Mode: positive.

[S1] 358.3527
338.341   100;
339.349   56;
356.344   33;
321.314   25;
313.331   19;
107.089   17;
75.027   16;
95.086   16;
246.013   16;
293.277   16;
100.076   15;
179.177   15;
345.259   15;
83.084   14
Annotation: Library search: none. Formula: undetermined. Precursor loses CH3NO to 313.331. Small ions: 100.076 C5H10NO+, 95.086 C7H11+, 83.084 C6H11+. Retention 427 s.

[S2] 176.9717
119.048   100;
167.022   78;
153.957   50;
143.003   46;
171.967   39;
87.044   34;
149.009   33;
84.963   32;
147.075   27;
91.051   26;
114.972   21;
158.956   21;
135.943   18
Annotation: Ion formula probably CH7O6P2+. Much of the strong signal is not assigned to this ion. Retention 33 s.

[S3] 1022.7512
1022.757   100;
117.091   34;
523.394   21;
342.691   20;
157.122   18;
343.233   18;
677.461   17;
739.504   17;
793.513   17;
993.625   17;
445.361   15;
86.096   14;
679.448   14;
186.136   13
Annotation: Ion formula probably C51H108NO18+. A better scan would help confirm this. Retention 404 s.

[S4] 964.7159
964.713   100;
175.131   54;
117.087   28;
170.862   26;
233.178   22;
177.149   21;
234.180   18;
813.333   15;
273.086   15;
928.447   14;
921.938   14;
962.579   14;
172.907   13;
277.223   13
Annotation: The ion is C48H102NO17+. A better scan would help confirm this. Retention 393 s.

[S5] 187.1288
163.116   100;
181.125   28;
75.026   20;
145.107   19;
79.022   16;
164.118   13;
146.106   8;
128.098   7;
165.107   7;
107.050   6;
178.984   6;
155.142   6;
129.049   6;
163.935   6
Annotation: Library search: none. Formula: undetermined. Small ions: 145.107 C5H13N4O+. Retention 228 s.

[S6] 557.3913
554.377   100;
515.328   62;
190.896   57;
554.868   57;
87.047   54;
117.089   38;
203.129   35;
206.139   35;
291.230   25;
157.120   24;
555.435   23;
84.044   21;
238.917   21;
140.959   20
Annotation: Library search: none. Formula: undetermined. Small ions: 84.044 C4H6NO+. Retention 572 s.

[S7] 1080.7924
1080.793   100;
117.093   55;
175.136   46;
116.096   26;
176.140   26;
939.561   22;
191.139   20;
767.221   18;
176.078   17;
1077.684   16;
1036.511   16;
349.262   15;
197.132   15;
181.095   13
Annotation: Ion formula probably C54H114NO19+. A better scan would help confirm this. Retention 419 s.

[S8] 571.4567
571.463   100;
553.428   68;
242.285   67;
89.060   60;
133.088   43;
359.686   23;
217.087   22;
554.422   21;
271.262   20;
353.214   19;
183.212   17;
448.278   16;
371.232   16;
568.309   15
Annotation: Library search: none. Formula: undetermined. Small ions: 89.060 C4H9O2+. Retention 400 s.

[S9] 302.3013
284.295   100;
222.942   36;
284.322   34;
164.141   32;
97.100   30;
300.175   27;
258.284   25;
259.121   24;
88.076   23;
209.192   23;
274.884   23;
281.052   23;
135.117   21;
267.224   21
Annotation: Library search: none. Formula: undetermined. Small ions: 97.100 C7H13+, 88.076 C4H10NO+. Retention 331 s.

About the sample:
Acquired on: maXis
Study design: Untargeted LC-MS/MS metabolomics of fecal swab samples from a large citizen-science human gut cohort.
Run type: blank
Dataset: AmericanGut3K dataset
MassIVE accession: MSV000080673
